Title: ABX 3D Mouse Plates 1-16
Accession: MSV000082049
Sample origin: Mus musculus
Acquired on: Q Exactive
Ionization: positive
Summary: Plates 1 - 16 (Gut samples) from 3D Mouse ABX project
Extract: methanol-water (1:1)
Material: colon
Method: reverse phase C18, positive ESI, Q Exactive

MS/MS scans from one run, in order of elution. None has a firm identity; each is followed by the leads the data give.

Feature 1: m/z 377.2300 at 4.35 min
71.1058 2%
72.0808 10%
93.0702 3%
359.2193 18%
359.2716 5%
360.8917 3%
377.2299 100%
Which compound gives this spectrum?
Fragment formulas: 359.2193 C20H32NaO4+, 93.0702 C7H9+. Tentatively alprostadil, CCCCCC(O)C=CC1C(O)CC(=O)C1CCCCCCC(=O)O (C20H34O5, [M+Na]+).
Chance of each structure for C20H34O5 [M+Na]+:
- alprostadil, CCCCCC(O)C=CC1C(O)CC(=O)C1CCCCCCC(=O)O 61%
- Prostaglandin H1, CCCCCC(O)C=CC1C2CC(OO2)C1CCCCCCC(=O)O 3%
- not listed 36%

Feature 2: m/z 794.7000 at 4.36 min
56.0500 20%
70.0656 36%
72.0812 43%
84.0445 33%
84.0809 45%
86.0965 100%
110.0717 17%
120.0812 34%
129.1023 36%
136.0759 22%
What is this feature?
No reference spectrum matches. No confident formula. Fragments with one fitting formula: 129.1023 C6H13N2O+, 86.0965 C5H12N+, 84.0809 C5H10N+, 72.0812 C4H10N+, 70.0656 C4H8N+.

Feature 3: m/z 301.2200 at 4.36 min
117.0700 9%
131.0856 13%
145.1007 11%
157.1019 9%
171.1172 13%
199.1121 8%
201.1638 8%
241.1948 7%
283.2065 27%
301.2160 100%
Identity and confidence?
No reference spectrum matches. No confident formula.

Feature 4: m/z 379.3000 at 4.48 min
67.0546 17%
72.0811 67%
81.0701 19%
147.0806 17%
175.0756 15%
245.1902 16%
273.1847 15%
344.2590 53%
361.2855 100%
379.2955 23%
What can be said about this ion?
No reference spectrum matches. No confident formula. Fragments with one fitting formula: 81.0701 C6H9+, 72.0811 C4H10N+, 67.0546 C5H7+.

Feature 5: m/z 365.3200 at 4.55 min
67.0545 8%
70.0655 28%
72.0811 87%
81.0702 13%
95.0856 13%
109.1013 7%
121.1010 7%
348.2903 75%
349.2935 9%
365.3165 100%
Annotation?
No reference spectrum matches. No confident formula. Fragments with one fitting formula: 95.0856 C7H11+, 81.0702 C6H9+, 72.0811 C4H10N+, 70.0655 C4H8N+, 67.0545 C5H7+.

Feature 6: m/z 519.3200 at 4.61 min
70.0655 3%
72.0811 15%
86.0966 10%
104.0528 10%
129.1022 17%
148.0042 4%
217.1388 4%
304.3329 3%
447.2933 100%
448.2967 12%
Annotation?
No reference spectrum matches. No confident formula. Fragments with one fitting formula: 129.1022 C6H13N2O+, 86.0966 C5H12N+, 72.0811 C4H10N+.

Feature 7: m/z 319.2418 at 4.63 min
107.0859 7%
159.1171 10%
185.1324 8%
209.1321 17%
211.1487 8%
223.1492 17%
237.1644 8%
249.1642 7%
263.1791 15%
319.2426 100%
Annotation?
Ion formula C24H31+; adduct and structure open. A better scan would help confirm this.

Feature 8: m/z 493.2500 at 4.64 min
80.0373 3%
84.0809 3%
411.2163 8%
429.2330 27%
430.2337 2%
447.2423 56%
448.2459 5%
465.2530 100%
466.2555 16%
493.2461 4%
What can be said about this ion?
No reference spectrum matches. Candidate ion formulas, none certain: C32H33N2O3+, score 0.32.
